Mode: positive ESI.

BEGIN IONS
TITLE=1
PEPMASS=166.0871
91.055 116 C7H7+ (loss of C2H5NO2)
93.071 55 C7H9+ (loss of C2H3NO2)
102.048 63
103.055 997 C8H7+ (loss of CH5NO2)
104.058 125
107.047 32
118.066 79 C8H8N+ (loss of CH4O2)
119.074 43
120.081 999 C8H10N+ (loss of CH2O2)
121.084 113
END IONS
[M+H]+ of C9H11NO2; best candidate, uncertain: Phenylalanine, NC(Cc1ccccc1)C(=O)O. Estimated probability 0.67. tR 0.6 min.
Chance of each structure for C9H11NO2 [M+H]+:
Phenylalanine, NC(Cc1ccccc1)C(=O)O: 67%
none of these: 33%

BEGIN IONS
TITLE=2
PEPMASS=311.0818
92.050 41 C6H6N+ (*c1ccc(N)cc1)
108.044 403 C6H6NO+
109.046 33
110.039 27
124.053 24
141.053 56
154.062 112
155.069 95 C8H11O3+ (loss of C4H4N4OS)
156.012 315 C6H6NO2S+ (*S(=O)(=O)c1ccc(N)cc1)
156.077 999 C6H10N3O2+ (*Nc1cc(OC)nc(OC)n1)
157.079 73
158.010 26
173.057 112 C6H9N2O4+ (loss of C6H6N2S)
218.022 125
219.030 36
230.081 65
245.102 120 C12H13N4O2+ (loss of H2O2S)
311.082 136 C12H15N4O4S+ (precursor)
END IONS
[M+H]+ of C12H14N4O4S, probably Sulfadimethoxine, COc1cc(NS(=O)(=O)c2ccc(N)cc2)nc(OC)n1. Estimated probability 0.78. tR 4.4 min.
Chance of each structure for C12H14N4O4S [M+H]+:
Sulfadimethoxine, COc1cc(NS(=O)(=O)c2ccc(N)cc2)nc(OC)n1: 78%
sulphamoprine, COc1cc(OC)nc(NS(=O)(=O)c2ccc(N)cc2)n1: 9%
Sulfadoxine, COc1ncnc(NS(=O)(=O)c2ccc(N)cc2)c1OC: 5%
none of these: 8%

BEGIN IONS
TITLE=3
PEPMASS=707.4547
227.200 34 C14H27O2+
228.208 42
707.454 999 C34H68NaO13+ (precursor)
END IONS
Likely CCCCCCCCCCCC(=O)OCCOCCOCCOCCOCCOCCOCCOCCOCCOCCOCCO or a close isomer (C34H68O13, [M+Na]+). Estimated probability 0.70. tR 8.0 min.
Chance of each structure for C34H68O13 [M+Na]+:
CCCCCCCCCCCC(=O)OCCOCCOCCOCCOCCOCCOCCOCCOCCOCCOCCO: 70%
none of these: 30%

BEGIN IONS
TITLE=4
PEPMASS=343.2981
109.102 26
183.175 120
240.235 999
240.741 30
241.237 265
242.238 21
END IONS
Tentative composition C19H39N2O3+. Another ion of the same compound would help confirm this. Some main peaks are unassigned, so the spectrum may be mixed. tR 5.9 min.

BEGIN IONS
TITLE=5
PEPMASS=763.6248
126.052 61
268.266 70 C17H34NO+
290.247 104
291.249 43
327.334 41 C20H43N2O+
335.304 113
393.309 999
394.311 210
395.312 47
763.626 37 C42H84N4NaO6+ (precursor)
END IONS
Tentative composition C42H84N4NaO6+. Likely class: Carboxylic acids and derivatives. Estimated probability 0.80. tR 6.7 min.

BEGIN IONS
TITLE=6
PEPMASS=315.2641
137.133 20
155.145 125 C10H19O+ (loss of C7H16N2O2)
212.202 999 C13H26NO+ (loss of C4H9NO2)
213.204 101
END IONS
[M+H]+ of C17H34N2O3; best candidate, uncertain: 2-[3-(decanoylamino)propyl-dimethylazaniumyl]acetate, CCCCCCCCCC(=O)NCCC[N+](C)(C)CC(=O)[O-]. Estimated probability 0.54. tR 5.1 min.
Chance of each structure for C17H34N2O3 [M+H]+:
2-[3-(decanoylamino)propyl-dimethylazaniumyl]acetate, CCCCCCCCCC(=O)NCCC[N+](C)(C)CC(=O)[O-]: 54%
none of these: 46%

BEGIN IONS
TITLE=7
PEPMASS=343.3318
255.234 60 C16H31O2+ (loss of C4H12N2)
282.280 999 C18H36NO+ (loss of C2H7NO)
283.283 183
326.306 186 C20H40NO2+ (loss of NH3)
327.309 28
343.333 42 C20H43N2O2+ (precursor)
END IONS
Ion C20H43N2O2+, likely [M+H]+ of C20H42N2O2; structure open. Estimated probability 0.99. tR 7.2 min.
Chance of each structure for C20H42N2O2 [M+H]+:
N-[2-(2-hydroxyethylamino)ethyl]hexadecanamide, CCCCCCCCCCCCCCCC(=O)NCCNCCO: 30%
CCCCCCCCCCCCCCCC(=O)N(CCN)CCO (in silico): 9%
none of these: 61%

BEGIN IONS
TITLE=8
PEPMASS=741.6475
268.264 999 C17H34NO+
269.268 178
270.270 50
290.246 25
371.328 185
372.329 45
393.308 45
END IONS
Tentative composition C42H85N4O6+. Estimated probability 0.81. tR 6.7 min.
Chance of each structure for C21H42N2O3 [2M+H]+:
Myristamidopropyl betaine, CCCCCCCCCCCCCC(=O)NCCC[N+](C)(C)CC(=O)[O-]: 30%
none of these: 70%

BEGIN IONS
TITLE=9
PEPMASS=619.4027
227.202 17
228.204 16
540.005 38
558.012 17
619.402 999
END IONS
Tentative composition C30H60NaO11+. This scan alone may not settle the call. tR 8.0 min.

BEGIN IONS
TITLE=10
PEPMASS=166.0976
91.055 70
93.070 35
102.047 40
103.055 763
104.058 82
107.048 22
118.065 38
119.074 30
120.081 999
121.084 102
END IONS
Ranked ion formulas (unconfirmed): C8H12N3O+, score 0.67. If right, neutral C8H11N3O, [M+H]+. tR 0.5 min.

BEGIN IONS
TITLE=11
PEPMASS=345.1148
125.017 25
165.071 999 C13H9+ (loss of C9H9ClN2)
166.074 121
199.031 174
200.035 23
201.027 62
240.093 28
241.102 363 C19H13+ (loss of C3H5ClN2)
242.109 319
243.111 43
262.053 21
277.078 979 C19H14Cl+ (*C(c1ccccc1)(c1ccccc1)c1ccccc1Cl)
278.083 157
279.076 222
280.081 56
END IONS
[M+H]+ of C22H17ClN2, probably clotrimazole, Clc1ccccc1C(c1ccccc1)(c1ccccc1)n1ccnc1. Estimated probability 0.85. tR 5.5 min.
Chance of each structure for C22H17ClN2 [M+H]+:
clotrimazole, Clc1ccccc1C(c1ccccc1)(c1ccccc1)n1ccnc1: 85%
TRA, Clc1ccccc1C(c1ccccc1)(c1ccccc1)n1cccn1: 9%
none of these: 6%

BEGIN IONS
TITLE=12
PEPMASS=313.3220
211.205 42 C14H27O+ (loss of C5H14N2)
268.264 999 C17H34NO+ (loss of C2H7N)
269.266 207
313.323 143 C19H41N2O+ (precursor)
END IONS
Likely N-[3-(dimethylamino)propyl]tetradecanamide, CCCCCCCCCCCCCC(=O)NCCCN(C)C or a close isomer (C19H40N2O, [M+H]+). Estimated probability 0.81. tR 6.7 min.
Chance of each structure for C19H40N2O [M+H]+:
N-[3-(dimethylamino)propyl]tetradecanamide, CCCCCCCCCCCCCC(=O)NCCCN(C)C: 81%
none of these: 19%

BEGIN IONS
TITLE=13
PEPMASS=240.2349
95.086 50 C7H11+ (loss of C8H19NO)
183.174 114 C12H23O+ (loss of C3H7N)
240.231 999 C15H30NO+ (precursor)
END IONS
Tentative composition C15H30NO+. Estimated probability 0.89. tR 5.9 min.

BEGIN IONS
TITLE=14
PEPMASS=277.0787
165.071 999 C13H9+ (loss of C6H5Cl)
166.074 100
199.031 201 C13H8Cl+ (loss of C6H6)
200.035 24
201.029 76
215.086 36
226.079 25
239.085 67
240.094 54
241.101 433 C19H13+ (loss of HCl)
242.108 221
243.113 69
277.077 72 C19H14Cl+ (precursor)
END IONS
[M+H-H2O]+ of C19H15ClO, probably (2-Chlorophenyl)diphenylmethanol, OC(c1ccccc1)(c1ccccc1)c1ccccc1Cl. Estimated probability 0.76. tR 5.5 min.
Chance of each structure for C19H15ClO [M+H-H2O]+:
(2-Chlorophenyl)diphenylmethanol, OC(c1ccccc1)(c1ccccc1)c1ccccc1Cl: 76%
none of these: 24%

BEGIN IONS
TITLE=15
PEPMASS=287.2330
109.102 28
127.112 151 C8H15O+ (*C(=O)CCCCCCC)
184.170 999 C11H22NO+ (*CCCNC(=O)CCCCCCC)
185.173 116
END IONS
[M+H]+ of C15H30N2O3, probably carboxymethyl-dimethyl-[3-(octanoylamino)propyl]azanium, CCCCCCCC(=O)NCCC[N+](C)(C)CC(=O)[O-]. Estimated probability 0.82. tR 4.1 min.
Chance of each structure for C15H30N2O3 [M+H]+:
carboxymethyl-dimethyl-[3-(octanoylamino)propyl]azanium, CCCCCCCC(=O)NCCC[N+](C)(C)CC(=O)[O-]: 82%
none of these: 18%

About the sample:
Study organism: Homo sapiens
Mass spectrometer: maXis
Sample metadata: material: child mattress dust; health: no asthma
Data set: Mattress Dust
